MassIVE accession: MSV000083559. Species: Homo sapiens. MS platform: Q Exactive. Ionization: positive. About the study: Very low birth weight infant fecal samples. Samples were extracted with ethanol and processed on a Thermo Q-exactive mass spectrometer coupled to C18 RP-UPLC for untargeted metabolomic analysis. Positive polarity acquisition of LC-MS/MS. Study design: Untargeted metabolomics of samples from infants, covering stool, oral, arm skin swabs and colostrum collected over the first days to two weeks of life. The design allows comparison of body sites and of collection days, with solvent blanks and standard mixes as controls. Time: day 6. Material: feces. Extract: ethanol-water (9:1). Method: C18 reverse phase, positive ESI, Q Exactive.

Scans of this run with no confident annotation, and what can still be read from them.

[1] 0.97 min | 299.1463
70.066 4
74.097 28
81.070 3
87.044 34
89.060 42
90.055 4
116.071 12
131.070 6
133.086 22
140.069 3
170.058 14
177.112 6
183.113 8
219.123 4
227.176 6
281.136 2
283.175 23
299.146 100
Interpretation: Low-mass fragments fit 133.086 C6H13O3+, 116.071 C5H10NO2+, 90.055 C3H8NO2+, 89.060 C4H9O2+, 87.044 C4H7O2+, 81.070 C6H9+, 74.097 C4H12N+, 70.066 C4H8N+. Often a marker: 133.086 (polyethylene glycol unit), 89.060 (polyethylene glycol unit); isomers are possible.

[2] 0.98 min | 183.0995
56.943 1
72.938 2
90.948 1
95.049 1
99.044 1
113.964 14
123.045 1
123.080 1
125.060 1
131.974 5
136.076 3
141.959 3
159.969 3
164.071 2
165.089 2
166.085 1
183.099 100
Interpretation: Ion formula C6H11N6O+; adduct and structure open. This scan alone may not settle the call.

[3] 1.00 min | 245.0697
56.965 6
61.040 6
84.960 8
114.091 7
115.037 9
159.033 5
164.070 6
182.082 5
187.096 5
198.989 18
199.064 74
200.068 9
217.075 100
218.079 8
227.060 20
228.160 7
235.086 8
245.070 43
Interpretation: Likely metal adduct ion.

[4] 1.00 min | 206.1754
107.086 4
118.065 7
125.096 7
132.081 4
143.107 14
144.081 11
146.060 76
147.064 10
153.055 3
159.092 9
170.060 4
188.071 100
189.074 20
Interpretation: Tentative composition C10H24NO3+. This scan alone may not settle the call. Much of the strong signal is not assigned to this ion.

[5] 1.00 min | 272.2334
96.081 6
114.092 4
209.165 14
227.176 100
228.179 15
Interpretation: Precursor loses C2H7N to 227.176. Formula candidates: C14H30N3O2+ (score 0.70, explains 79%). If right, neutral C14H29N3O2, [M+H]+. Under C14H30N3O2+: fragment formulas: 227.176 C12H23N2O2+, 209.165 C12H21N2O+, 114.092 C6H12NO+, 96.081 C6H10N+.

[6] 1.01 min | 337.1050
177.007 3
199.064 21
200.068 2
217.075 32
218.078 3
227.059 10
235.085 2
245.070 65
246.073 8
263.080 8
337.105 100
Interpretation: Tentative composition C18H18NaO5+. This scan alone may not settle the call. Much of the strong signal is not assigned to this ion.

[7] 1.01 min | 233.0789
95.049 23 C6H7O+
97.065 44 C6H9O+
99.044 18 C5H7O2+
101.060 13 C5H9O2+
109.065 16 C7H9O+
141.091 26 C8H13O2+ (loss of C3HNaO2)
151.977 10
153.091 20 C9H13O2+ (loss of C2HNaO2)
164.985 15
181.086 17 C10H13O3+ (loss of CHNaO)
191.972 10
192.979 15
197.081 14 C10H13O4+ (loss of CHNa)
199.097 33
205.038 10
215.037 10
215.092 16
233.079 100 precursor
Interpretation: Tentative composition C11H14NaO4+. This scan alone may not settle the call.

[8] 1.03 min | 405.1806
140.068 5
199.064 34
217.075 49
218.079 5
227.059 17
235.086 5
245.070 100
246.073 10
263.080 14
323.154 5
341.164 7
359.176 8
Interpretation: Formula candidates: C16H29N4O6S+ (score 0.35, explains 96%).

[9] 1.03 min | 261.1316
71.050 6 C4H7O+
85.065 3 C5H9O+
97.101 5 C7H13+
107.086 11 C8H11+
125.096 30 C8H13O+
143.107 44 C8H15O2+
144.111 4
161.049 2
162.080 4
171.086 20
180.091 12
187.028 17
205.039 15
215.037 2
217.053 2
242.176 3
243.032 13
261.131 100 precursor
Interpretation: [M+Na]+ of C10H22O6, probably pentaethylene glycol, OCCOCCOCCOCCOCCO. Class: Organooxygen compounds. This ion alone may not settle the call.

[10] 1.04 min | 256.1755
89.060 100 C4H9O2+
90.063 4
133.086 59 C6H13O3+
134.090 4
140.068 33
151.097 5 C6H15O4+
177.113 7 C8H17O4+ (loss of C2H9NO2)
195.123 5 C8H19O5+ (loss of C2H7NO)
215.036 4
239.149 62 C10H23O6+ (loss of NH3)
240.153 8
Interpretation: [M+NH4]+ of C10H22O6, probably pentaethylene glycol, OCCOCCOCCOCCOCCO. Class: Organooxygen compounds.
Chance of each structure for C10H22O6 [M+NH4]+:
  0.89 pentaethylene glycol, OCCOCCOCCOCCOCCO
  0.11 not listed

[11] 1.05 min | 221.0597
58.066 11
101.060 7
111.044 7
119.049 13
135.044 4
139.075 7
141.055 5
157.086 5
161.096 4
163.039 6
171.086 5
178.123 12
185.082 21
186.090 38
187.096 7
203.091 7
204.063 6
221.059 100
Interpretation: Ion formula C10H10ClN4+; adduct and structure open. This scan alone may not settle the call.

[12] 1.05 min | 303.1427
71.013 1
86.097 2
89.024 13 C3H5O3+
137.060 43 C8H9O2+
138.063 3
143.107 3 C8H15O2+
145.086 4 C7H13O3+
217.074 2
245.070 3
303.141 100 precursor
Interpretation: Tentative composition C12H24NaO7+.

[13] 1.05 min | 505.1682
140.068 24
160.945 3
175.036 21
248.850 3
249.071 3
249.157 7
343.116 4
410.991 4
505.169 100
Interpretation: Tentative composition C23H30NaO11+. This scan alone may not settle the call.

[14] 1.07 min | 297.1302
81.070 6 C6H9+
87.044 32 C4H7O2+
89.060 3 C4H9O2+
95.085 6 C7H11+
97.065 7 C6H9O+
109.101 2 C8H13+
114.092 18
125.096 5 C8H13O+
133.086 2 C6H13O3+
141.090 2 C8H13O2+
143.106 2 C8H15O2+
159.116 2
170.057 13 C8H10O4+•
175.096 3 C8H15O4+
183.099 5 C8H16NaO3+
257.034 2
279.073 4
297.130 100 precursor
Interpretation: Tentative composition C13H22NaO6+. The call may need more than this one scan.

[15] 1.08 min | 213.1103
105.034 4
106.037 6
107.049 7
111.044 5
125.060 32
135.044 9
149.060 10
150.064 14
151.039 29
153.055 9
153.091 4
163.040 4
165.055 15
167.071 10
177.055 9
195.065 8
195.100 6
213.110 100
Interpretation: Tentative composition C9H18NaO4+. The call may need more than this one scan.

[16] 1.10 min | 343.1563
87.044 3
89.060 11
105.034 63 C7H5O+
106.037 4
133.086 8
140.068 9
163.076 100 C10H11O2+
164.079 9
183.099 43
184.103 3
Interpretation: [M+H]+ of C20H22O5; best candidate, uncertain: Di(propylene glycol) dibenzoate, CC(COCC(C)OC(=O)c1ccccc1)OC(=O)c1ccccc1. Class: Benzene and substituted derivatives.
Chance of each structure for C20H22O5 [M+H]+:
  0.57 Di(propylene glycol) dibenzoate, CC(COCC(C)OC(=O)c1ccccc1)OC(=O)c1ccccc1
  0.20 2-(2-benzoyloxypropoxy)propyl benzoate, CC(COC(=O)c1ccccc1)OCC(C)OC(=O)c1ccccc1
  0.06 3-(3-benzoyloxypropoxy)propyl benzoate, O=C(OCCCOCCCOC(=O)c1ccccc1)c1ccccc1
  0.06 2-(1-benzoyloxypropan-2-yloxy)propyl benzoate, CC(COC(=O)c1ccccc1)OC(C)COC(=O)c1ccccc1
  0.11 not listed

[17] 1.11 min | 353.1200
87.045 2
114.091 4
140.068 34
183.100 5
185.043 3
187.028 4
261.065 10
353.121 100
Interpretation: Tentative composition C15H22NaO8+. This scan alone may not settle the call.

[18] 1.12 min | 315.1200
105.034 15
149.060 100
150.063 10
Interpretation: Formula candidates: C13H19N2O7+ (score 0.18, explains 100%).

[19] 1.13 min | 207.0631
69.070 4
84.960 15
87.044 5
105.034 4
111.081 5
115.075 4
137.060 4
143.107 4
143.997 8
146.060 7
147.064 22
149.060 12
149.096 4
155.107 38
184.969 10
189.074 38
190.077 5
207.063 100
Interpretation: Ion formula C9H12NaO4+; adduct and structure open. This ion alone may not settle the call.

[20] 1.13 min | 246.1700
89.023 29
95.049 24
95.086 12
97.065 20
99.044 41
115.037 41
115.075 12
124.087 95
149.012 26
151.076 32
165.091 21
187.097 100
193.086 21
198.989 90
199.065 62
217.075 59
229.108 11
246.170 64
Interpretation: Likely formula C12H24NO4 ([M]+, ion C12H24NO4+).

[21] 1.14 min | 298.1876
81.070 13 C6H9+
87.044 46 C4H7O2+
89.060 17 C4H9O2+
93.070 4 C7H9+
95.085 9 C7H11+
97.065 11 C6H9O+
103.039 22 C4H7O3+
109.101 5 C8H13+
114.092 100
115.094 4
121.086 4 C5H13O3+
131.070 9 C6H11O3+
133.085 11 C6H13O3+
136.062 13
140.068 5
207.123 12 C9H19O5+ (loss of C3H9NO2)
253.128 35 C10H21O7+ (loss of C2H7N)
281.135 4
Interpretation: Tentative composition C12H28NO7+. This scan alone may not settle the call.

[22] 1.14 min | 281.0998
73.029 5 C3H5O2+
87.044 20 C4H7O2+
89.060 4 C4H9O2+
95.049 3 C6H7O+
95.086 3 C7H11+
97.065 5 C6H9O+
109.065 4 C7H9O+
109.102 3 C8H13+
111.080 3 C7H11O+
114.091 18
123.081 3 C8H11O+
136.062 19
137.060 4 C8H9O2+
150.027 3
162.041 10
235.110 3
245.103 3 C11H17O6+ (loss of CHNa)
281.100 100 precursor
Interpretation: Tentative composition C12H18NaO6+. This scan alone may not settle the call.

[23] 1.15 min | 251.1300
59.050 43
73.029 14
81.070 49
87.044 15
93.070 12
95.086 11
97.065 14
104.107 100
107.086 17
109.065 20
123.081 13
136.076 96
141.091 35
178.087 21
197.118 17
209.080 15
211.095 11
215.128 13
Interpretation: Low-mass fragments fit 141.091 C8H13O2+, 109.065 C7H9O+, 107.086 C8H11+, 97.065 C6H9O+, 95.086 C7H11+, 93.070 C7H9+, 87.044 C4H7O2+, 81.070 C6H9+, 73.029 C3H5O2+, 59.050 C3H7O+.

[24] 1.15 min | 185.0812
79.055 22 C6H7+
84.960 75
85.065 58 C5H9O+
93.070 26 C7H9+ (loss of C2H4O4)
107.086 38 C8H11+ (loss of CH2O4)
109.065 49 C7H9O+ (loss of C2H4O3)
117.980 23
121.065 45 C8H9O+ (loss of CH2O2 + H2O)
123.081 27 C8H11O+ (loss of CH2O3)
125.060 100 C7H9O2+ (loss of C2H4O2)
125.096 22
126.055 25
139.076 32 C8H11O2+ (loss of CH2O2)
149.060 45 C9H9O2+ (loss of 2 H2O)
151.076 34
167.071 34 C9H11O3+ (loss of H2O)
167.107 39
185.081 26 precursor
Interpretation: Likely formula C9H12O4 ([M+H]+, ion C9H13O4+).

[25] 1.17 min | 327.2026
73.029 15 C3H5O2+
87.044 5 C4H7O2+
89.060 100 C4H9O2+
97.065 12 C6H9O+
98.984 4
114.092 10
133.086 60 C6H13O3+
140.068 6
177.112 11 C8H17O4+
283.175 26 C12H27O7+ (loss of C2H4O)
327.205 4 precursor
Interpretation: [M+H]+ of C14H30O8; best candidate, uncertain: heptaethylene glycol, OCCOCCOCCOCCOCCOCCOCCO. Class: Organooxygen compounds.
Chance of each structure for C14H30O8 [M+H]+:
  0.58 heptaethylene glycol, OCCOCCOCCOCCOCCOCCOCCO
  0.42 not listed
